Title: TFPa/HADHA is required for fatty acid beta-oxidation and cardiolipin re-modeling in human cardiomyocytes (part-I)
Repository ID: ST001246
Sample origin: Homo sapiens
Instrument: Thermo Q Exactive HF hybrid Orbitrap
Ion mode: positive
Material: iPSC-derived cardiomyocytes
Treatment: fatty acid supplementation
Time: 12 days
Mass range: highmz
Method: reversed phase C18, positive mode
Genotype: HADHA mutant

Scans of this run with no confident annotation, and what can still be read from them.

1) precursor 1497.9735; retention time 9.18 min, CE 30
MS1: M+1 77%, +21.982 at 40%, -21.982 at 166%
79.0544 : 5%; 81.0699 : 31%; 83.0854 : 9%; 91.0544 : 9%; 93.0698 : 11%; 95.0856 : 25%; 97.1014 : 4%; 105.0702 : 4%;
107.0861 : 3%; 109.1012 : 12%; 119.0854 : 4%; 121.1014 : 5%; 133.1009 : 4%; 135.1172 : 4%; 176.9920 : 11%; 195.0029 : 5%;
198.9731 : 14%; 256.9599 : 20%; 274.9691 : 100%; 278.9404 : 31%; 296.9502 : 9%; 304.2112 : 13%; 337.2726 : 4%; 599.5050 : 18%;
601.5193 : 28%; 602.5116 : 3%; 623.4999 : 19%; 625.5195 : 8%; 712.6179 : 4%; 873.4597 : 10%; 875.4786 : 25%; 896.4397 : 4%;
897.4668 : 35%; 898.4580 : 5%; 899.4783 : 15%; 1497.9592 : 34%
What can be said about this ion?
Tentative composition C83H144NaO17P2+. (p = 0.55)

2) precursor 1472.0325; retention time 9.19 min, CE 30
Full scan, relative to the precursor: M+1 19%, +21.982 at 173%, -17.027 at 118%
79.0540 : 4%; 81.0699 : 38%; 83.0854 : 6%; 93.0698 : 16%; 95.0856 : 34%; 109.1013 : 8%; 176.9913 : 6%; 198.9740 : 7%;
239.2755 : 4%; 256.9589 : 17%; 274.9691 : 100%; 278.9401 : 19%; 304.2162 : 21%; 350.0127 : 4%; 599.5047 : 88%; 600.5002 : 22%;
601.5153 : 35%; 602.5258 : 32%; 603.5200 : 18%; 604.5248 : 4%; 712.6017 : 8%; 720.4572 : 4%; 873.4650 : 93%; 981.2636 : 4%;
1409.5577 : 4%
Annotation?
Low-mass fragments fit 95.0856 C7H11+, 93.0698 C7H9+, 81.0699 C6H9+.

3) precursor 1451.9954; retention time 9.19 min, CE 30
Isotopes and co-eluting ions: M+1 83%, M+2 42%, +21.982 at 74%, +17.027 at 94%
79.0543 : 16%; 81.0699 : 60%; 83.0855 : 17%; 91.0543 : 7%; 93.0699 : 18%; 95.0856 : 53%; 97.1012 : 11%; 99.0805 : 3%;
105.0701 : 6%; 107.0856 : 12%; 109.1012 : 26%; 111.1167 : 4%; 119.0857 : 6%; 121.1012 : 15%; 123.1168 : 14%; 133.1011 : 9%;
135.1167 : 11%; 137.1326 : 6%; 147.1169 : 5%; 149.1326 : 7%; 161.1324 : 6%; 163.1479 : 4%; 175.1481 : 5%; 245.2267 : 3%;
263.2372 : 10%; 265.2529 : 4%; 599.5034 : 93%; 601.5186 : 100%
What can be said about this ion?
Tentative composition C81H145O17P2+. (p = 0.80)

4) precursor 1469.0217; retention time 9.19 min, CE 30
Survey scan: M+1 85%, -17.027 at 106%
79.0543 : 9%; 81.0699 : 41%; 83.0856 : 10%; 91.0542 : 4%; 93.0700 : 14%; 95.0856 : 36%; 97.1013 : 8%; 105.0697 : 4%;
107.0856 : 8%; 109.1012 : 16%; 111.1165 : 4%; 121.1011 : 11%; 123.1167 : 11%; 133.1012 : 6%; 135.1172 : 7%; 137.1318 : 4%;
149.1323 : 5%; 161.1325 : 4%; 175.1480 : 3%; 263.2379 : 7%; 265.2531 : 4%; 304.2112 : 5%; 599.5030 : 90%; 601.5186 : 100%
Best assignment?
The ion is C81H148NO17P2+. Some main peaks are unassigned, so the spectrum may be mixed.

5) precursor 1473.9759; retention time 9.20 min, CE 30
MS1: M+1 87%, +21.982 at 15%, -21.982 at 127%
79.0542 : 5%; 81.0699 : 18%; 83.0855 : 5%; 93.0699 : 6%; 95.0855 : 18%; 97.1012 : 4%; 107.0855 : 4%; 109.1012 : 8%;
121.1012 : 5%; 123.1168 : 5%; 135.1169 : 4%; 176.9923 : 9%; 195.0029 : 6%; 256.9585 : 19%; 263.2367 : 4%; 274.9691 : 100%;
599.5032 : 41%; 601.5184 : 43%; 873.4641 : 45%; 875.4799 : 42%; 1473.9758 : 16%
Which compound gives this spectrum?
Probably CL 72:7, C81H144O17P2, as [M+Na]+.

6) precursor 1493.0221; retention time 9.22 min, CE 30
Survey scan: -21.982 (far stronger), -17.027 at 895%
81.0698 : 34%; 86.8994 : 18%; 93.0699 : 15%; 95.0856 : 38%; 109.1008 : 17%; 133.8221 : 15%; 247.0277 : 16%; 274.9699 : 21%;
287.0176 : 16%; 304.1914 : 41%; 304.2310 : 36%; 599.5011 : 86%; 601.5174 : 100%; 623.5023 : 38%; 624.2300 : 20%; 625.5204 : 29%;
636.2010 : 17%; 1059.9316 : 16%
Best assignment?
Tentative composition C83H148NO17P2+. Some main peaks are unassigned, so the spectrum may be mixed.

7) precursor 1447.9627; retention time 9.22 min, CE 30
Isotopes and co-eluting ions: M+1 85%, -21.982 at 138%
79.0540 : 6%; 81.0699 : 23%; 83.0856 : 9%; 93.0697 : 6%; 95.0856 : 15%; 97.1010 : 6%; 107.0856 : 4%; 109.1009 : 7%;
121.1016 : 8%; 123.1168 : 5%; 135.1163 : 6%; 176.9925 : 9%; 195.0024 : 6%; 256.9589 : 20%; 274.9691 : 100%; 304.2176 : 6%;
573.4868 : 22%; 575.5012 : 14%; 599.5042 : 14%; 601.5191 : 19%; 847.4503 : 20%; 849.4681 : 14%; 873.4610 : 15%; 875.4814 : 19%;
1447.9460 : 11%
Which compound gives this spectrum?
Tentative composition C79H142NaO17P2+. (p = 0.53)

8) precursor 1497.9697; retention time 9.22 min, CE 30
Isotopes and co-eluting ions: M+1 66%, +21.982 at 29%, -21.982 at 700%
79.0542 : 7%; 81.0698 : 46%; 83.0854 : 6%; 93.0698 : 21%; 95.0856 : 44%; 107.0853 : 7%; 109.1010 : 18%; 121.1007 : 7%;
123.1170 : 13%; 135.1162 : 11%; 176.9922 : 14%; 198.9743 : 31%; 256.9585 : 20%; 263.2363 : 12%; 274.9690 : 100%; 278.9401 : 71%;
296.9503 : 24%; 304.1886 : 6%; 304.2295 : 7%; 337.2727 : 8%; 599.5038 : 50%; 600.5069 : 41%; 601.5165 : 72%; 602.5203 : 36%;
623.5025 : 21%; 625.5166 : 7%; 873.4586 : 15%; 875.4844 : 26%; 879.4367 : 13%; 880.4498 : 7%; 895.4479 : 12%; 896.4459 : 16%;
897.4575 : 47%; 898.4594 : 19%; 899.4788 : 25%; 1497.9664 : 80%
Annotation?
Low-mass fragments fit 95.0856 C7H11+, 93.0698 C7H9+, 81.0698 C6H9+.

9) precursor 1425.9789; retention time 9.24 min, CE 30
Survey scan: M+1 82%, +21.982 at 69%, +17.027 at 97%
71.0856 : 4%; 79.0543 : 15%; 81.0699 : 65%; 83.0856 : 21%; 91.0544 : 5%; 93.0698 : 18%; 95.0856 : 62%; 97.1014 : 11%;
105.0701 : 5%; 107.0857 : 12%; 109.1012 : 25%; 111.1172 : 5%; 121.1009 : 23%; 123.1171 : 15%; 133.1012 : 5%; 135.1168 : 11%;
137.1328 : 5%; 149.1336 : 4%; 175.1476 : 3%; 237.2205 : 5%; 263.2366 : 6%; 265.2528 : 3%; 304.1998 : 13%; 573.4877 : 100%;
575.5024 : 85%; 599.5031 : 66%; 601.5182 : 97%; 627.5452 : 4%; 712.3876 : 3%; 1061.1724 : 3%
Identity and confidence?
The ion is C79H143O17P2+. Some main peaks are unassigned, so the spectrum may be mixed.

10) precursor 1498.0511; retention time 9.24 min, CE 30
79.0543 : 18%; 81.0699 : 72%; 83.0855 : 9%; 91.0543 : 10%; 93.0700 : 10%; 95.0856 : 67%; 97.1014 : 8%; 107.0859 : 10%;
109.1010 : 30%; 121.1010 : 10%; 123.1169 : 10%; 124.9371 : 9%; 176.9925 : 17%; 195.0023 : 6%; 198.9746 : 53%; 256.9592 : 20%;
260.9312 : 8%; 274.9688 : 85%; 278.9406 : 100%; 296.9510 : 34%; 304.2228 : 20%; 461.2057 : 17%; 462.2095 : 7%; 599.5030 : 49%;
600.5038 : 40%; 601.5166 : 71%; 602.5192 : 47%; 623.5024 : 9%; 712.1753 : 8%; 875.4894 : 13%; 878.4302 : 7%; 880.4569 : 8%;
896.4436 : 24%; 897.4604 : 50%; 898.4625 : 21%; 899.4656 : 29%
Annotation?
Low-mass fragments fit 109.1010 C8H13+, 95.0856 C7H11+, 81.0699 C6H9+. The spectrum may be mixed.

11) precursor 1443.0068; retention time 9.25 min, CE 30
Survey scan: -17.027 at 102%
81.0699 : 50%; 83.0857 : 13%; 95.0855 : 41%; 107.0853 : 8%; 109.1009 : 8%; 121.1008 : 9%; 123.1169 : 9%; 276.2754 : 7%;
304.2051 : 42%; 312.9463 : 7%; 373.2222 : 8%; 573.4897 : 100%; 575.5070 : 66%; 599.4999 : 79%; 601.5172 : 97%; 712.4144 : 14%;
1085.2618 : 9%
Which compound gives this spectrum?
The ion is C79H146NO17P2+. Some main peaks are unassigned, so the spectrum may be mixed.

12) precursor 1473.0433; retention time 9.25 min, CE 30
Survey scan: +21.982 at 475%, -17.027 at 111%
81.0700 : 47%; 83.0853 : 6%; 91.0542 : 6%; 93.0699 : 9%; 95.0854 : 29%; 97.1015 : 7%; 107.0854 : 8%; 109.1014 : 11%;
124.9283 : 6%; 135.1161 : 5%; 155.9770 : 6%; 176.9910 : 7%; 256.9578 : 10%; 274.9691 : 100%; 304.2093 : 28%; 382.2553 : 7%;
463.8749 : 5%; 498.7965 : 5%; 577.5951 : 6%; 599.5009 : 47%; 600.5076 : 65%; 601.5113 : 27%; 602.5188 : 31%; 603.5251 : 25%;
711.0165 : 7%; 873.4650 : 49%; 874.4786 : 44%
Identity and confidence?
Low-mass fragments fit 109.1014 C8H13+, 95.0854 C7H11+, 81.0700 C6H9+.

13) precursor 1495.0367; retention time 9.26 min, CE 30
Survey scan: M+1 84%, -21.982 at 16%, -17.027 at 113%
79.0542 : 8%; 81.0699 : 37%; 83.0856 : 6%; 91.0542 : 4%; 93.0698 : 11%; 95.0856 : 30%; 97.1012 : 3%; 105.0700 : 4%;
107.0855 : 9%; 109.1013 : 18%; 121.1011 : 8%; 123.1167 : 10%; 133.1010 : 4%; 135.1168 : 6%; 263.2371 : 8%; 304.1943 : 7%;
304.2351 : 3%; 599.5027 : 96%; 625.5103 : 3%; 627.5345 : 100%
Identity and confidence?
Tentative composition C83H150NO17P2+. Some main peaks are unassigned, so the spectrum may be mixed.

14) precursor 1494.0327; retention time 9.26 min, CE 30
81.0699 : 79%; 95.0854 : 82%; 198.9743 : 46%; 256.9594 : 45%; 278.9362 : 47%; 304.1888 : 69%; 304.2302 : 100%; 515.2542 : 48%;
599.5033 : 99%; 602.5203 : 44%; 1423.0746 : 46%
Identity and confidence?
Tentative composition C83H148NO17P2+. What was isolated is the M+1 isotope of that ion. (p = 0.56)

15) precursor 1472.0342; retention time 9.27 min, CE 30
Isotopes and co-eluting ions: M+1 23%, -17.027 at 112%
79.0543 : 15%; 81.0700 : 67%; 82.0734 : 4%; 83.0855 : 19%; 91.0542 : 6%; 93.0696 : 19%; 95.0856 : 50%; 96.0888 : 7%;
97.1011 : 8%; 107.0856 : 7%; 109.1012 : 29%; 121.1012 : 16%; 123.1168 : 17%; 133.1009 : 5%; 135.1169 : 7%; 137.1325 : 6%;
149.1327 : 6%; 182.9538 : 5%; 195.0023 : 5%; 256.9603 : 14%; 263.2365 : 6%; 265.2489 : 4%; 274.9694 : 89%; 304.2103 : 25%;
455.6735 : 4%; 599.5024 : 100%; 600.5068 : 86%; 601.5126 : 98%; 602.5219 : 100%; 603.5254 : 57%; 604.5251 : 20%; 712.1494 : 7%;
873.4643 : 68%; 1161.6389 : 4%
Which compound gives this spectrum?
Low-mass fragments fit 109.1012 C8H13+, 95.0856 C7H11+, 81.0700 C6H9+.

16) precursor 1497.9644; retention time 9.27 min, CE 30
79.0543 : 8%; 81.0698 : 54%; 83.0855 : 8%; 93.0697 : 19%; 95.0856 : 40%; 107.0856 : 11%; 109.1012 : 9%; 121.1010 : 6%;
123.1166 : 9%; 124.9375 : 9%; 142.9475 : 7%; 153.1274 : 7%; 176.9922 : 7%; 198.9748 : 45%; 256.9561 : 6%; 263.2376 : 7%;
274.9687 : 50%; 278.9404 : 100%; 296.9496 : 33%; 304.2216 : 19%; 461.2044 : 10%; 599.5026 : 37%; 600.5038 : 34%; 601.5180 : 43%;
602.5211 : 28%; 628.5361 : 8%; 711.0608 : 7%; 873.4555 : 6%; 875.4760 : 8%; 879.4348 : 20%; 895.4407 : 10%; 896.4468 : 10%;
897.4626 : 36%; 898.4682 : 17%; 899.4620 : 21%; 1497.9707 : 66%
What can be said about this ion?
Low-mass fragments fit 95.0856 C7H11+, 93.0697 C7H9+, 81.0698 C6H9+. The spectrum may be mixed.
